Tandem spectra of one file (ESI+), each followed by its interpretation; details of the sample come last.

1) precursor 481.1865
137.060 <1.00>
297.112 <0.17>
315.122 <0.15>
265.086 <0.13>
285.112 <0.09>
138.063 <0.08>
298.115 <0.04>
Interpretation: Tentative composition C27H29O8+. Confidence 0.86. tR 2.2 min.
Assigned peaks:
315.122 = C18H19O5+
297.112 = C18H17O4+
285.112 = C17H17O4+
265.086 = C17H13O3+
137.060 = C8H9O2+

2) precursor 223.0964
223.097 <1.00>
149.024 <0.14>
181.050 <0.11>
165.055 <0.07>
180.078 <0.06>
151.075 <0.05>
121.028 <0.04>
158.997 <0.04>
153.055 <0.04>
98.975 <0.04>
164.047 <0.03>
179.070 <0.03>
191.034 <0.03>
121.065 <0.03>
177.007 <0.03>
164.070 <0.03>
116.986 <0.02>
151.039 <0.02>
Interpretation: Likely formula C12H14O4 ([M+H]+, ion C12H15O4+). Confidence 0.84. tR 1.9 min.
Structure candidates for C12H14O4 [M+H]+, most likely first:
5,7-dimethoxy-2-methyl-2,3-dihydrochromen-4-one, COc1cc(OC)c2c(c1)OC(C)CC2=O (0.07)
4,6-dimethoxy-2,2-dimethyl-1-benzofuran-3-one, COc1cc(OC)c2c(c1)OC(C)(C)C2=O (0.06)
not listed (0.87)
Assigned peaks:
223.097 = C12H15O4+ precursor
181.050 = C9H9O4+
180.078 = C10H12O3+•
179.070 = C10H11O3+
165.055 = C9H9O3+
164.047 = C9H8O3+•
153.055 = C8H9O3+
151.075 = C9H11O2+
151.039 = C8H7O3+
149.024 = C8H5O3+
121.065 = C8H9O+
121.028 = C7H5O2+

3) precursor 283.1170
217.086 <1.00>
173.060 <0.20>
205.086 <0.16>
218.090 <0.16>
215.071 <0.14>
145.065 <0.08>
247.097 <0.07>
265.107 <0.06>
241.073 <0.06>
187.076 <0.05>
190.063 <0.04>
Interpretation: Likely formula C14H18O6 ([M+H]+, ion C14H19O6+). Confidence 0.88. tR 2.3 min.
Assigned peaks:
265.107 = C14H17O5+
247.097 = C14H15O4+
217.086 = C13H13O3+
215.071 = C13H11O3+
205.086 = C12H13O3+
187.076 = C12H11O2+
173.060 = C11H9O2+
145.065 = C10H9O+

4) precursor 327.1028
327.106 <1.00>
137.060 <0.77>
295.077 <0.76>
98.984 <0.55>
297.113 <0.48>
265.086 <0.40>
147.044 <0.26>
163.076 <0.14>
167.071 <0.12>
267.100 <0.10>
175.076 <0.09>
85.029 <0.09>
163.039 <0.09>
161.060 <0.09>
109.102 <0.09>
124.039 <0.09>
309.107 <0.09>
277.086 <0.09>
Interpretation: Neutral losses: CH4O to 295.077. Small ions: 109.102 C8H13+, 85.029 C4H5O2+. tR 2.2 min.

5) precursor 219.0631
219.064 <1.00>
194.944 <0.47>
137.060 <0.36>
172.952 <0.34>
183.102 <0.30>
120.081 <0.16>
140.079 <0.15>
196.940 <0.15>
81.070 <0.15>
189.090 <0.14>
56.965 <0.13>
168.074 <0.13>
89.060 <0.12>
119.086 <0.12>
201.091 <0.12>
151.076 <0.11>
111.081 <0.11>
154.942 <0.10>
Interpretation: Small ions: 119.086 C9H11+, 89.060 C4H9O2+, 81.070 C6H9+. Commonly read as 89.060 (polyethylene glycol unit), though other structures fit. tR 1.9 min.

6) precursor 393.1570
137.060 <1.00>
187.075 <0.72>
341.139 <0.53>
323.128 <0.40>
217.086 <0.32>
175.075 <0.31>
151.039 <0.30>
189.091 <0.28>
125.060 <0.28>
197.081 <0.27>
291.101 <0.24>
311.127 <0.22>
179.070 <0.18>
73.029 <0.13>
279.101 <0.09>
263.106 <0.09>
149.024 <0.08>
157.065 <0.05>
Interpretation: Tentative composition C20H25O8+. Confidence 0.68. tR 2.2 min.
Structure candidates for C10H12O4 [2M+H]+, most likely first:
beta-Hydroxypropiovanillone, COc1cc(C(=O)CCO)ccc1O (0.30)
not listed (0.70)
Assigned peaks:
311.127 = C19H19O4+
291.101 = C19H15O3+
279.101 = C18H15O3+
263.106 = C18H15O2+
217.086 = C13H13O3+
197.081 = C10H13O4+
189.091 = C12H13O2+
187.075 = C12H11O2+
179.070 = C10H11O3+
175.075 = C11H11O2+
157.065 = C11H9O+
151.039 = C8H7O3+
149.024 = C8H5O3+
137.060 = C8H9O2+
125.060 = C7H9O2+
73.029 = C3H5O2+

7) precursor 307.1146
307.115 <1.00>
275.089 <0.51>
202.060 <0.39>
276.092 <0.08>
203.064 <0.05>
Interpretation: Tentative composition C14H20NaO6+. Confidence 0.90. tR 2.1 min.
Assigned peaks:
307.115 = C14H20NaO6+ precursor
275.089 = C13H16NaO5+
202.060 = C10H11NaO3+•

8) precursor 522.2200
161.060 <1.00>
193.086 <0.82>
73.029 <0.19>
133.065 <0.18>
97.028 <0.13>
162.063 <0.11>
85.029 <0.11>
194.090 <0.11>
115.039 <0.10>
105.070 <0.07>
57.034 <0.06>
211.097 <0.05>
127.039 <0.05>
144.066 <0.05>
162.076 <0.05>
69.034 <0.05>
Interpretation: Tentatively COc1cc(C=CCO)cc(OC)c1OC1OC(CO)C(O)C(O)C1OC1OCC(O)(CO)C1O or a related isomer (C22H32O13, [M+NH4]+). Class: Organooxygen compounds. Confidence 0.52. tR 1.8 min.
Structure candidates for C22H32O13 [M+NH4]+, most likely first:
Tinosinen, COc1cc(C=CCO)cc(OC)c1OC1OC(CO)C(O)C(OC2OCC(O)(CO)C2O)C1O (0.28)
COc1cc(C=CCO)cc(OC)c1OC1OC(CO)C(O)C(O)C1OC1OCC(O)(CO)C1O (0.19)
COc1cc(C=CCO)cc(OC2OC(CO)C(O)C(O)C2OC2OCC(O)(CO)C2O)c1OC (0.05)
COc1cc(C=CCO)cc(OC)c1OC1OCC(O)(COC2OC(CO)C(O)C(O)C2O)C1O (0.05)
COc1cc(C=CCO)cc(OC)c1OC1OC(COC2OCC(O)(CO)C2O)C(O)C(O)C1O (0.05)
not listed (0.38)
Assigned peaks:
211.097 = C11H15O4+
193.086 = C11H13O3+
162.076 = C6H12NO4+
161.060 = C10H9O2+
133.065 = C9H9O+
127.039 = C6H7O3+
115.039 = C5H7O3+
105.070 = C8H9+
97.028 = C5H5O2+
85.029 = C4H5O2+
73.029 = C3H5O2+
69.034 = C4H5O+
57.034 = C3H5O+

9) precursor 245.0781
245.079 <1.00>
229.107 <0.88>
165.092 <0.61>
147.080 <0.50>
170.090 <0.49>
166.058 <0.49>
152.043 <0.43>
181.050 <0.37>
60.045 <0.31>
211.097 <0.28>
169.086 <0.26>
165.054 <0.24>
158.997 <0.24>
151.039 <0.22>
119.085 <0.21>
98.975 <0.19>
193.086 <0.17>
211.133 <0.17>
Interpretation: Composition C12H14NaO4+; not identified further. Another ion of the same compound would help confirm this. tR 2.0 min.

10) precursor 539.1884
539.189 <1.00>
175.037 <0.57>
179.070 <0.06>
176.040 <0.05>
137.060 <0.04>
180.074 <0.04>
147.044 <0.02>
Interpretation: Tentative composition C27H32NaO10+. Confidence 0.67. tR 2.2 min.
Structure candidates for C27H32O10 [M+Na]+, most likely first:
COc1cc(C(O)C(CO)Oc2ccc(C(O)C(CO)c3ccc(O)c(OC)c3)cc2OC)ccc1O (0.29)
not listed (0.71)
Assigned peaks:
539.189 = C27H32NaO10+ precursor
179.070 = C10H11O3+
175.037 = C8H8NaO3+
147.044 = C9H7O2+
137.060 = C8H9O2+

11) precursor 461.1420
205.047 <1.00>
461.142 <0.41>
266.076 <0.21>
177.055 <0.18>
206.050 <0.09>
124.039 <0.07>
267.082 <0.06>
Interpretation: Likely formula C21H26O10 ([M+Na]+, ion C21H26NaO10+). Confidence 0.82. tR 2.1 min.
Structure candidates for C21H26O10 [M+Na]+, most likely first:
COc1cc(C(=O)C(CO)Oc2c(OC)cc(C(O)C(O)CO)cc2OC)ccc1O (in silico) (0.13)
not listed (0.87)
Assigned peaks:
461.142 = C21H26NaO10+ precursor
266.076 = C11H15NaO6+•
205.047 = C9H10NaO4+
177.055 = C10H9O3+

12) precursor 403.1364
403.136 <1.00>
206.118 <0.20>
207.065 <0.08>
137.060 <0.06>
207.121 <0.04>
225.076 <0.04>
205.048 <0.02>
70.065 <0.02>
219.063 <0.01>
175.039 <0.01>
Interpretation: Tentative composition C19H24NaO8+. A better scan would help confirm this. tR 1.9 min.

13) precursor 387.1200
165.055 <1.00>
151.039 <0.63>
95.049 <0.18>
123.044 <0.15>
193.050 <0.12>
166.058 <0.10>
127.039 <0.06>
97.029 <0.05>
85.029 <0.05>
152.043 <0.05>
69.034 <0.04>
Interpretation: Small ions: 85.029 C4H5O2+. Tentative formulas, best first: C19H19N2O7+, score 0.17. tR 1.7 min.

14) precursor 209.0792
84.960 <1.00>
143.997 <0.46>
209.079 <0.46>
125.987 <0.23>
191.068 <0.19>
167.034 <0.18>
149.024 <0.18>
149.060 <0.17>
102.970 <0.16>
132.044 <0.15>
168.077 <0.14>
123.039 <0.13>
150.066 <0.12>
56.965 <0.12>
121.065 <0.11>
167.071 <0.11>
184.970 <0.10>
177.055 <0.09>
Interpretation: Neutral losses: H2O to 191.068. tR 1.8 min.

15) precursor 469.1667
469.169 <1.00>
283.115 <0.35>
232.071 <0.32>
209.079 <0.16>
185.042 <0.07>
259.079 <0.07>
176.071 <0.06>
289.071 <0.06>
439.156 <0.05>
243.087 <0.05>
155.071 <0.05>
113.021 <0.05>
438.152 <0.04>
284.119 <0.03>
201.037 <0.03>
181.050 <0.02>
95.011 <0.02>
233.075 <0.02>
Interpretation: Tentatively COc1cc(C=CCO)cc(OC)c1OC(CO)COC1OC(CO)C(O)C(O)C1O or a related isomer (C20H30O11, [M+Na]+). Confidence 0.51. tR 2.1 min.
Structure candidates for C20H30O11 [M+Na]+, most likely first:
COc1cc(C=CCO)cc(OC)c1OC(CO)COC1OC(CO)C(O)C(O)C1O (0.41)
not listed (0.59)
Assigned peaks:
469.169 = C20H30NaO11+ precursor
439.156 = C19H28NaO10+
438.152 = C19H27NaO10+•
283.115 = C12H20NaO6+
259.079 = C9H16NaO7+
243.087 = C11H15O6+
232.071 = C11H13NaO4+•
209.079 = C9H14NaO4+
201.037 = C6H10NaO6+
185.042 = C6H10NaO5+
181.050 = C9H9O4+
155.071 = C8H11O3+
113.021 = C3H6NaO3+
95.011 = C3H4NaO2+

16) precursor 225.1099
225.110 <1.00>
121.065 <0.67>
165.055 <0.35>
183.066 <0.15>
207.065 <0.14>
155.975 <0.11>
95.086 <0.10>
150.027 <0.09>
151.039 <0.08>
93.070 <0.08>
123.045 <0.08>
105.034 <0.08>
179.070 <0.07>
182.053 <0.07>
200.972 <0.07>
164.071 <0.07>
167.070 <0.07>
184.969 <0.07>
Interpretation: Composition C10H18NaO4+; not identified further. Another ion of the same compound would help confirm this. tR 1.9 min.

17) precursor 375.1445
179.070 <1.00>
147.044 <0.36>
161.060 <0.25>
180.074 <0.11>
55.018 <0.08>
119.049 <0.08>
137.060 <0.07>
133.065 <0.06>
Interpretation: Likely formula C20H22O7 ([M+H]+, ion C20H23O7+). Confidence 0.76. tR 2.2 min.
Structure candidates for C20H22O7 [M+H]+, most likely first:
Erythro-Guaiacylglycerol-beta-coniferyl aldehyde ether, COc1cc(C(O)C(CO)Oc2ccc(C=CC=O)cc2OC)ccc1O (0.21)
COc1cc(C(O)C(O)COc2ccc(C=CC=O)cc2OC)ccc1O (0.12)
not listed (0.67)
Assigned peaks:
179.070 = C10H11O3+
161.060 = C10H9O2+
147.044 = C9H7O2+
137.060 = C8H9O2+
133.065 = C9H9O+
119.049 = C8H7O+
55.018 = C3H3O+

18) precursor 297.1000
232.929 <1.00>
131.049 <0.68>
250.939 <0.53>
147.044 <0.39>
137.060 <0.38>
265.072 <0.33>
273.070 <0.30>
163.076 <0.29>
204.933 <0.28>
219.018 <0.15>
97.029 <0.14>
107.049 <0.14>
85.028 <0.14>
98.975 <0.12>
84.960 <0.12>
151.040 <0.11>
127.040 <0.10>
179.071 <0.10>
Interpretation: Small ions: 127.040 C6H7O3+, 97.029 C5H5O2+, 85.028 C4H5O2+. tR 2.0 min.

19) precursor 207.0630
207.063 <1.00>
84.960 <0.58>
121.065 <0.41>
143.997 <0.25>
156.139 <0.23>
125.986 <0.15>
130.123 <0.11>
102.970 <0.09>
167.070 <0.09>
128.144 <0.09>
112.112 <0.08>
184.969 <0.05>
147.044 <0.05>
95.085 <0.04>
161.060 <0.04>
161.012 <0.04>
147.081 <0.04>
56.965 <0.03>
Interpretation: Composition C9H12NaO4+; not identified further. A better scan would help confirm this. tR 1.9 min.

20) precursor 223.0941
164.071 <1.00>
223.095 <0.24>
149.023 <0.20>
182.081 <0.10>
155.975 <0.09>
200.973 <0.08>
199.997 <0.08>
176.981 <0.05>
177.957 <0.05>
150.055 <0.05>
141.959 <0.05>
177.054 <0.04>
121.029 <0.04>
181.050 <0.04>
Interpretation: Composition C10H16NaO4+; not identified further. Another ion of the same compound would help confirm this. Much of the strong signal is not assigned to this ion. tR 2.1 min.

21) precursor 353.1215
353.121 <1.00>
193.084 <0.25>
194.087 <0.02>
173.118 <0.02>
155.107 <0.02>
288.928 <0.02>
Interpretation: Tentative composition C15H22NaO8+. A better scan would help confirm this. Confidence 0.73. tR 1.9 min.
Assigned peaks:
353.121 = C15H22NaO8+ precursor
193.084 = C9H14NaO3+
173.118 = C9H17O3+
155.107 = C9H15O2+

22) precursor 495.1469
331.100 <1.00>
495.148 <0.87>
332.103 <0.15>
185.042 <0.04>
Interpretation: Tentatively CC1OC(OCC2OC(OC(=O)C=Cc3ccc(O)cc3)C(O)C(O)C2O)C(O)C(O)C1O or a related isomer (C21H28O12, [M+Na]+). Confidence 0.51. tR 1.9 min.
Structure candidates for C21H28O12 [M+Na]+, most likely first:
CC1OC(OCC2OC(OC(=O)C=Cc3ccc(O)cc3)C(O)C(O)C2O)C(O)C(O)C1O (0.31)
not listed (0.69)
Assigned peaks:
495.148 = C21H28NaO12+ precursor
331.100 = C12H20NaO9+
185.042 = C6H10NaO5+

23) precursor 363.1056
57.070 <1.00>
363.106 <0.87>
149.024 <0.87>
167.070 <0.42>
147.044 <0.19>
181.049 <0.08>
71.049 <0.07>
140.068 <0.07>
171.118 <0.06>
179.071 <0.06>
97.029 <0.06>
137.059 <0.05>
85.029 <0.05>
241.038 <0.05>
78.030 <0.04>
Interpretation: Small ions: 85.029 C4H5O2+, 57.070 C4H9+. Tentative formulas, best first: C16H20NaO8+, score 0.48; C18H19O8+, score 0.27. tR 1.9 min.

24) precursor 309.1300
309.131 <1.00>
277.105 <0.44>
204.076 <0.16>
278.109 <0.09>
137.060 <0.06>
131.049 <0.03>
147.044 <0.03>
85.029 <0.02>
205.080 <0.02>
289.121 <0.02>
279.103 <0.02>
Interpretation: Tentative composition C14H22NaO6+. Confidence 0.51. tR 2.2 min.
Assigned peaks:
309.131 = C14H22NaO6+ precursor
277.105 = C13H18NaO5+
204.076 = C10H13NaO3+•
147.044 = C9H7O2+
137.060 = C8H9O2+
131.049 = C9H7O+
85.029 = C4H5O2+

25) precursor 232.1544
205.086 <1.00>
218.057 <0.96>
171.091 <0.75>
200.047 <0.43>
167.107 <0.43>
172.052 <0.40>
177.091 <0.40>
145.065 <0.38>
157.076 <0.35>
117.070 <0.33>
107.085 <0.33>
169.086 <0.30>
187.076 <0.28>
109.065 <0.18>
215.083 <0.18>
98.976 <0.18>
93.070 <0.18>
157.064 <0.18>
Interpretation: Tentative composition C11H22NO4+. Much of the strong signal is not assigned to this ion. tR 2.1 min.

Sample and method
Acquired on: Q Exactive
Preparation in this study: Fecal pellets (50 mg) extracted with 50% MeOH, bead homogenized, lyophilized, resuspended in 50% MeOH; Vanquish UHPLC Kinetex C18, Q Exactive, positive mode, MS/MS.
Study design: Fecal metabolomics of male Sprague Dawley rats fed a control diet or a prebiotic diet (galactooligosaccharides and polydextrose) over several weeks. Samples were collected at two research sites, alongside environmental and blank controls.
Material: bedding
Run type: medium control
Dataset: ONR RatStudy
Tags: Sleep Deprivation
